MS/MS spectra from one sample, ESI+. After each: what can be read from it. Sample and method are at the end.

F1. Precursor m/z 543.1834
strong (>30%): 543.1832 [precursor]
medium (5-30%): 146.0602
weak (<5%): 137.0584 [C8H9O2+] 203.0544 [C8H11O6+] 208.0565 363.1264 381.1307 [C20H22NaO6+] 541.1674
Annotation: Ion formula probably C26H32NaO11+. Observed at 242 s.

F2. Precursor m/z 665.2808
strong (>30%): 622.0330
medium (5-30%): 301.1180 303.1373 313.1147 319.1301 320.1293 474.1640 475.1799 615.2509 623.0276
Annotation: Ion formula probably C34H41N4O10+. This scan alone may not settle the call. Observed at 255 s.

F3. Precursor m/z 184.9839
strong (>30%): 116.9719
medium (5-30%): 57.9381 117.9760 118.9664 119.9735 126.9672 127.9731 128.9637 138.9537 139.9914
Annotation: Likely inorganic or metal-containing ion. Observed at 771 s.

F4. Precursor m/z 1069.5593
strong (>30%): 145.0500 [C6H9O4+] 423.3625 [C30H47O+] 424.3665
medium (5-30%): 127.0382 [C6H7O3+] 141.0171 [C6H5O4+] 217.1958 [C16H25+] 405.3512 [C30H45+] 441.3727 [C30H49O2+] 567.4045 599.3937 [C36H55O7+]
Annotation: Likely Soyasaponin bg, CC1=C(O)C(=O)CC(OC2CC(C)(C)CC3C4=CCC5C6(C)CCC(OC7OC(C(=O)O)C(O)C(O)C7OC7OC(CO)C(O)C(O)C7OC7OC(C)C(O)C(O)C7O)C(C)(CO)C6CCC5(C)C4(C)CCC23C)O1 or a close isomer (C54H84O21, [M+H]+). Observed at 366 s.
Chance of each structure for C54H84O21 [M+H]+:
  Soyasaponin bg, CC1=C(O)C(=O)CC(OC2CC(C)(C)CC3C4=CCC5C6(C)CCC(OC7OC(C(=O)O)C(O)C(O)C7OC7OC(CO)C(O)C(O)C7OC7OC(C)C(O)C(O)C7O)C(C)(CO)C6CCC5(C)C4(C)CCC23C)O1: 0.72
  something else: 0.28

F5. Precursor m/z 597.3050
strong (>30%): 337.2739 [C21H37O3+]
medium (5-30%): 155.0099 [C3H8O5P+] 261.0372 263.2379 [C18H31O+] 338.2771
weak (<5%): 98.9848 [H4O4P+] 123.1170 173.0220 335.0745 [C9H20O11P+] 339.2822
Annotation: Tentatively the lipid LPI 18:2 (C27H49O12P, [M+H]+). Observed at 394 s.

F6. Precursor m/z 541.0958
strong (>30%): 293.0411 [C15H10NaO5+] 541.0941 [precursor]
medium (5-30%): 271.0606 [C15H11O5+] 294.0456 455.0937 [C21H20NaO10+ (loss of C3H2O3)] 497.1084
weak (<5%): 137.0601 [C8H9O2+] 363.0395 456.0988 523.0865
Annotation: Likely Malonylgenistin, O=C(O)CC(=O)OCC1OC(Oc2cc(O)c3c(=O)c(-c4ccc(O)cc4)coc3c2)C(O)C(O)C1O or a close isomer (C24H22O13, [M+Na]+). Observed at 254 s.
Chance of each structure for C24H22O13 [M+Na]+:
  Malonylgenistin, O=C(O)CC(=O)OCC1OC(Oc2cc(O)c3c(=O)c(-c4ccc(O)cc4)coc3c2)C(O)C(O)C1O: 0.23
  O=C(O)CC(=O)OCC1OC(Oc2cc(O)c3c(=O)cc(-c4ccc(O)cc4)oc3c2)C(O)C(O)C1O: 0.16
  something else: 0.61

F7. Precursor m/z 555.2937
strong (>30%): 155.0092 [C3H8O5P+] 313.2744 [C19H37O3+]
medium (5-30%): 98.9839 [H4O4P+] 109.1005 [C8H13+] 239.2348 [C16H31O+] 314.2794 326.2504 393.2415 [C19H38O6P+] 473.1993
weak (<5%): 317.0568
Annotation: Likely the lipid LPI 16:0 (C25H49O12P, [M+H-H2O]+). Observed at 406 s.

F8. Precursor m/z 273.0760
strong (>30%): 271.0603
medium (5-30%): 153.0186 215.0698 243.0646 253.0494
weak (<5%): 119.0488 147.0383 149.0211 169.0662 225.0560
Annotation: Ion C15H13O5+, likely [M+H]+ of C15H12O5; structure open. Observed at 291 s.

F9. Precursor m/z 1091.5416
strong (>30%): 1091.5413 [precursor]
medium (5-30%): 507.1301
weak (<5%): 127.0372 [C4H8NaO3+] 129.0578 145.0487 [C6H9O4+] 331.1023 [C14H19O9+] 423.3621 [C30H47O+] 491.2369 508.1378 963.4608
Annotation: Likely Soyasaponin bg, CC1=C(O)C(=O)CC(OC2CC(C)(C)CC3C4=CCC5C6(C)CCC(OC7OC(C(=O)O)C(O)C(O)C7OC7OC(CO)C(O)C(O)C7OC7OC(C)C(O)C(O)C7O)C(C)(CO)C6CCC5(C)C4(C)CCC23C)O1 or a close isomer (C54H84O21, [M+Na]+). Class: Prenol lipids. Observed at 365 s.
Chance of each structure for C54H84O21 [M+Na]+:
  Soyasaponin bg, CC1=C(O)C(=O)CC(OC2CC(C)(C)CC3C4=CCC5C6(C)CCC(OC7OC(C(=O)O)C(O)C(O)C7OC7OC(CO)C(O)C(O)C7OC7OC(C)C(O)C(O)C7O)C(C)(CO)C6CCC5(C)C4(C)CCC23C)O1: 0.73
  something else: 0.27

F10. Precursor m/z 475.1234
strong (>30%): 271.0600 [C15H11O5+]
medium (5-30%): 272.0623 472.2577 472.7566
weak (<5%): 273.0678 473.2635
Annotation: [M+H]+ of C23H22O11; a weak lead is Apigenin 7-O-(6''-O-acetylglucoside), CC(=O)OCC1OC(Oc2cc(O)c3c(=O)cc(-c4ccc(O)cc4)oc3c2)C(O)C(O)C1O or something close to it. Observed at 260 s.

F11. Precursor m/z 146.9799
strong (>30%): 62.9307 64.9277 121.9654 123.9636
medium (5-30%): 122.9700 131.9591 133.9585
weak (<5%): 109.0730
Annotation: Likely inorganic or metal-containing ion. Observed at 789 s.

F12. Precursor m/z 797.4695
strong (>30%): 141.0176 [C6H5O4+] 423.3625 [C30H47O+] 424.3662 441.3726 [C30H49O2+]
medium (5-30%): 159.0280 [C6H7O5+] 163.0595 [C6H11O5+] 203.1801 [C15H23+] 217.1951 [C16H25+] 221.1901 [C15H25O+] 442.3762
Annotation: [M+H]+ of C42H68O14; a weak lead is Soyasaponin III, CC1(C)CC(O)C2(C)CCC3(C)C(=CCC4C5(C)CCC(OC6OC(C(=O)O)C(O)C(O)C6OC6OC(CO)C(O)C(O)C6O)C(C)(CO)C5CCC43C)C2C1 or something close to it. Class: Prenol lipids. Observed at 353 s.
Chance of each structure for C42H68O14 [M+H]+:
  Soyasaponin III, CC1(C)CC(O)C2(C)CCC3(C)C(=CCC4C5(C)CCC(OC6OC(C(=O)O)C(O)C(O)C6OC6OC(CO)C(O)C(O)C6O)C(C)(CO)C5CCC43C)C2C1: 0.69
  CC1(C)CC2C3=CCC4C5(C)CCC(OC6OC(C(=O)O)C(O)C(O)C6OC6OC(CO)C(O)C(O)C6O)C(C)(CO)C5CCC4(C)C3(C)CCC2(C)CC1O: 0.07
  something else: 0.24

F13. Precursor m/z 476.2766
strong (>30%): 306.2789 [C20H36NO+]
medium (5-30%): 307.2839 335.2584 [C21H35O3+] 336.2593
weak (<5%): 304.2628 [C20H34NO+]
Annotation: Likely the lipid LPE 18:3 (C23H42NO7P, [M+H]+). Observed at 390 s.

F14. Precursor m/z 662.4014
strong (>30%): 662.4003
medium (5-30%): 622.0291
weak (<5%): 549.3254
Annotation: Ion formula probably C33H57N3NaO9+. This scan alone may not settle the call. Observed at 475 s.

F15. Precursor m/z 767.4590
strong (>30%): 423.3637 [C30H47O+] 424.3656 441.3734 [C30H49O2+] 442.3782
medium (5-30%): 141.0161 159.0284 [C6H7O5+] 203.1791 [C15H23+] 217.1950 [C16H25+] 221.1908 [C15H25O+] 599.3959
Annotation: Likely Soyasaponin IV, CC1(C)CC(O)C2(C)CCC3(C)C(=CCC4C5(C)CCC(OC6OC(C(=O)O)C(O)C(O)C6OC6OCC(O)C(O)C6O)C(C)(CO)C5CCC43C)C2C1 or a close isomer (C41H66O13, [M+H]+). Observed at 357 s.
Chance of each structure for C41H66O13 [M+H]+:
  Soyasaponin IV, CC1(C)CC(O)C2(C)CCC3(C)C(=CCC4C5(C)CCC(OC6OC(C(=O)O)C(O)C(O)C6OC6OCC(O)C(O)C6O)C(C)(CO)C5CCC43C)C2C1: 0.31
  CC1(C)CC(O)C2(C)CCC3(C)C(=CCC4C5(C)CCC(OC6OC(C(=O)O)C(O)C(O)C6OC6OC(CO)C(O)C6O)C(C)(CO)C5CCC43C)C2C1: 0.05
  something else: 0.64

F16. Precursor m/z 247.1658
strong (>30%): 124.0870 [C6H10N3+]
medium (5-30%): 107.0602 [C6H7N2+] 125.0895 148.0880 165.1127 [C8H13N4+ (loss of C4H6N2)]
weak (<5%): 83.0608 189.1143
Annotation: Ion formula probably C12H19N6+. Observed at 789 s.

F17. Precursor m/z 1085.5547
strong (>30%): 145.0490 [C6H9O4+] 423.3619 [C30H47O+]
medium (5-30%): 127.0386 [C6H7O3+] 141.0164 163.0589 [C6H11O5+] 217.1951 [C16H25+] 405.3507 [C30H45+] 424.3658 567.4035 568.4074
Annotation: Likely CC1=C(O)C(=O)CC(OC2CC(C)(C)CC3C4=CCC5C6(C)CCC(OC7OC(C(=O)O)C(O)C(O)C7OC7OC(CO)C(O)C(O)C7OC7OC(CO)C(O)C(O)C7O)C(C)(CO)C6CCC5(C)C4(C)CCC23C)O1 or a close isomer (C54H84O22, [M+H]+). Class: Prenol lipids. Observed at 360 s.
Chance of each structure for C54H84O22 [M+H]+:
  CC1=C(O)C(=O)CC(OC2CC(C)(C)CC3C4=CCC5C6(C)CCC(OC7OC(C(=O)O)C(O)C(O)C7OC7OC(CO)C(O)C(O)C7OC7OC(CO)C(O)C(O)C7O)C(C)(CO)C6CCC5(C)C4(C)CCC23C)O1: 0.70
  CC1=C(O)C(=O)CC(OC23CCC(C)(C)CC2C2=CCC4C5(C)CCC(OC6OC(C(=O)O)C(O)C(O)C6OC6OC(CO)C(O)C(O)C6OC6OC(CO)C(O)C(O)C6O)C(C)(CO)C5CCC4(C)C2(C)CC3C)O1: 0.07
  something else: 0.23

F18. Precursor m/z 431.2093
strong (>30%): 119.0844 [C9H11+] 133.0654 [C9H9O+] 135.0793 [C9H11O+]
medium (5-30%): 107.0857 [C8H11+] 120.0890 129.0532 136.0843 147.0626
weak (<5%): 111.0435 [C6H7O2+] 134.0671
Annotation: Ion formula probably C24H31O7+. Observed at 377 s.

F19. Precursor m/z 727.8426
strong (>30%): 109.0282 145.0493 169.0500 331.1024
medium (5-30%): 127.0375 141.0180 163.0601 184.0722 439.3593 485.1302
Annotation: Unassigned. Observed at 323 s.

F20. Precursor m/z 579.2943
strong (>30%): 155.0097 [C3H8O5P+] 263.2370 [C18H31O+] 337.2747 [C21H37O3+]
medium (5-30%): 98.9835 [H4O4P+] 109.1005 [C8H13+] 123.1163 [C9H15+] 245.2264 [C18H29+] 264.2397 317.0684 338.2747
Annotation: Ion formula probably C27H48O11P+. Class: Glycerophospholipids. Observed at 394 s.

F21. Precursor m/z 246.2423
strong (>30%): 246.2429 [precursor]
medium (5-30%): 88.0767 [C4H10NO+] 106.0836 202.2150 [C12H28NO+ (loss of C2H4O)] 228.2316 [C14H30NO+ (loss of H2O)]
weak (<5%): 70.0662 102.0912 [C5H12NO+] 184.2079 229.2355 244.2061
Annotation: Ion C14H32NO2+, likely [M+H]+ of C14H31NO2; structure open. This scan alone may not settle the call. Observed at 304 s.
Chance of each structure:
  CCCCCCCCCCOCC(O)CNC as [M+H]+ (in silico): 0.06
  Myristic acid, CCCCCCCCCCCCCC(=O)O as [M+NH4]+: 0.06
  2-[decyl(2-hydroxyethyl)amino]ethanol, CCCCCCCCCCN(CCO)CCO as [M+H]+: 0.04
  something else: 0.84

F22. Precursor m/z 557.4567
strong (>30%): 557.4577 [precursor]
medium (5-30%): 119.0847 [C9H11+] 133.1010 [C10H13+] 175.1500 187.1492 317.2516 345.2793 [C23H37O2+] 521.4305 [C36H57O2+ (loss of 2 H2O)] 539.4479 [C36H59O3+ (loss of H2O)] 540.4493 [C36H60O3+•]
Annotation: Ion formula probably C36H61O4+. Observed at 424 s.

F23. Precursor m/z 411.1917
strong (>30%): 145.0276 [C9H5O2+] 147.0436 [C9H7O2+ coumaroyl acylium] 177.0540 [C10H9O3+ feruloyl acylium]
medium (5-30%): 149.0578 178.0572 235.1441 [C13H19N2O2+ from *NCCCCNC(=O)C=Cc1ccc(O)cc1] 265.1537 [C14H21N2O3+]
weak (<5%): 117.0342 148.0482 218.1201
Annotation: [M+H]+ of C23H26N2O5, probably COc1cc(C=CC(=O)NCCCCNC(=O)C=Cc2ccc(O)cc2)ccc1O. Class: Cinnamic acids and derivatives. Observed at 270 s.
Chance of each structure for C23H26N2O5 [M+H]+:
  COc1cc(C=CC(=O)NCCCCNC(=O)C=Cc2ccc(O)cc2)ccc1O: 0.73
  Coumaroyl feruloylputrescine, COc1cc(C=CC(=O)N(CCCCN)C(=O)C=Cc2ccc(O)cc2)ccc1O: 0.04
  something else: 0.23

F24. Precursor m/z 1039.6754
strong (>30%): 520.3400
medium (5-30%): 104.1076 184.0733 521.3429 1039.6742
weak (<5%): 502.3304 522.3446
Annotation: Ion formula probably C52H101N2O14P2+. Some main peaks are unassigned, so the spectrum may be mixed. Observed at 410 s.

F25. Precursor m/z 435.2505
strong (>30%): 98.9839 [H4O4P+] 155.0095 [C3H8O5P+] 263.2366 [C18H31O+] 337.2730 [C21H37O3+ (loss of H3PO4)]
medium (5-30%): 81.0711 95.0854 [C7H11+] 135.1161 [C10H15+] 173.0194 [C3H10O6P+] 245.2262 [C18H29+] 338.2772
Annotation: Tentatively the lipid LPA 18:2 (C21H39O7P, [M+H]+). Observed at 429 s.

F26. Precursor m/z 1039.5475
strong (>30%): 423.3622 [C30H47O+]
medium (5-30%): 127.0385 [C6H7O3+] 141.0173 [C6H5O4+] 145.0485 [C6H9O4+] 217.1949 [C16H25+] 405.3515 [C30H45+] 406.3538 424.3662 567.4031 599.3947
Annotation: Likely 3-Rha(1-2)Ara(1-2)GluA-22-DDMP Soyasaponenol B (NMR), CC1=C(O)C(=O)CC(OC2CC(C)(C)CC3C4=CCC5C6(C)CCC(OC7OC(C(=O)O)C(O)C(O)C7OC7OCC(O)C(O)C7OC7OC(C)C(O)C(O)C7O)C(C)(CO)C6CCC5(C)C4(C)CCC23C)O1 or a close isomer (C53H82O20, [M+H]+). Class: Organooxygen compounds. Observed at 371 s.
Chance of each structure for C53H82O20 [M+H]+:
  3-Rha(1-2)Ara(1-2)GluA-22-DDMP Soyasaponenol B (NMR), CC1=C(O)C(=O)CC(OC2CC(C)(C)CC3C4=CCC5C6(C)CCC(OC7OC(C(=O)O)C(O)C(O)C7OC7OCC(O)C(O)C7OC7OC(C)C(O)C(O)C7O)C(C)(CO)C6CCC5(C)C4(C)CCC23C)O1: 0.80
  something else: 0.20

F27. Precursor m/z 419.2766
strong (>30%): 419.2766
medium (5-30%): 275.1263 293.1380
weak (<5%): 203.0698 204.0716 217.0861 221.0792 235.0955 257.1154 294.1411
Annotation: Ion formula C23H40NaO5+; adduct and structure open. Another ion of the same compound would help confirm this. Observed at 460 s.

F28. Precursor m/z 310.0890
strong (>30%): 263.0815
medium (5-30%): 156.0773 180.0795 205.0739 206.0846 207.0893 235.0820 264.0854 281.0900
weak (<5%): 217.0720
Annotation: [M+H]+ of C17H12N2O4; best candidate, uncertain: Flazin, O=C(O)c1cc2c([nH]c3ccccc32)c(-c2ccc(CO)o2)n1. What was isolated is the M+1 isotope of that ion. Observed at 276 s.

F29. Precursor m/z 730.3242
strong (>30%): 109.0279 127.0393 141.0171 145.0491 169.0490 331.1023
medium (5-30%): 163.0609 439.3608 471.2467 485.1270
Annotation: Small ions: 127.0393 C6H7O3+. Observed at 322 s.

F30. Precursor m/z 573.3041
strong (>30%): 313.2740 [C19H37O3+]
medium (5-30%): 155.0100 [C3H8O5P+] 314.2774
weak (<5%): 98.9842 173.0197 239.2363 261.0372 315.2790 335.0735
Annotation: Likely the lipid LPI 16:0 (C25H49O12P, [M+H]+). Observed at 406 s.

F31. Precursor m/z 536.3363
strong (>30%): 184.0727 [C5H15NO4P+]
medium (5-30%): 104.1066 [C5H14NO+] 185.0759 481.0845 500.2446 518.3253 [C26H49NO7P+ (loss of H2O)] 519.3314
weak (<5%): 124.9991 500.3198 500.7444
Annotation: Ion C26H51NO8P+, likely [M+H]+ of C26H50NO8P; structure open. Class: Glycerophospholipids. Observed at 347 s.

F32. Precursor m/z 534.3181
strong (>30%): 184.0734 [C5H15NO4P+] 518.3206
medium (5-30%): 104.1086 124.9998 [C2H6O4P+] 258.1127 [C15H16NO3+] 519.3274 534.3210 [precursor]
weak (<5%): 105.1093 185.0755
Annotation: Tentatively the lipid PC 18:2 (C26H48NO8P, [M+H]+). Observed at 355 s.

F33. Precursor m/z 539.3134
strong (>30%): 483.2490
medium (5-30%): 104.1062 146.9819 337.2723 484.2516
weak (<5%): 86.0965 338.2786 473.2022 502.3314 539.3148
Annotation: Precursor loses C4H8 to 483.2490. Small ions: 104.1062 C5H14NO+. Observed at 410 s.

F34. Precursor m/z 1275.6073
strong (>30%): 109.0286 [C6H5O2+] 169.0493 [C8H9O4+] 331.1031 [C14H19O9+]
medium (5-30%): 127.0380 [C6H7O3+] 141.0182 [C6H5O4+] 211.0588 [C10H11O5+] 271.0814 [C12H15O7+] 332.1082 421.3465 [C30H45O+] 439.3565 [C30H47O2+]
Annotation: Likely Soyasaponin Af, CC(=O)OCC1OC(OC2C(O)COC(OC3C(O)C(C)(C)CC4C5=CCC6C7(C)CCC(OC8OC(C(=O)O)C(O)C(O)C8OC8OC(CO)C(O)C(O)C8O)C(C)(CO)C7CCC6(C)C5(C)CCC43C)C2O)C(OC(C)=O)C(OC(C)=O)C1OC(C)=O or a close isomer (C61H94O28, [M+H]+). Observed at 334 s.
Chance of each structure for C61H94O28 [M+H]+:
  Soyasaponin Af, CC(=O)OCC1OC(OC2C(O)COC(OC3C(O)C(C)(C)CC4C5=CCC6C7(C)CCC(OC8OC(C(=O)O)C(O)C(O)C8OC8OC(CO)C(O)C(O)C8O)C(C)(CO)C7CCC6(C)C5(C)CCC43C)C2O)C(OC(C)=O)C(OC(C)=O)C1OC(C)=O: 0.78
  something else: 0.22

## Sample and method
Source given for the study: food metagenome
Acquired on: maXis
Preparation in this study: Ethanol extraction of food samples; C18 reversed-phase UHPLC on a Bruker maXis Impact, positive-mode LC-MS/MS.
Extract: ethanol
Method: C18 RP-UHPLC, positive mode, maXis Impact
Material: tortise diet 91
Food group: Grain_mixtures_zoo_foods_soy_base
Study: GFOP - Food - Plate15 grain
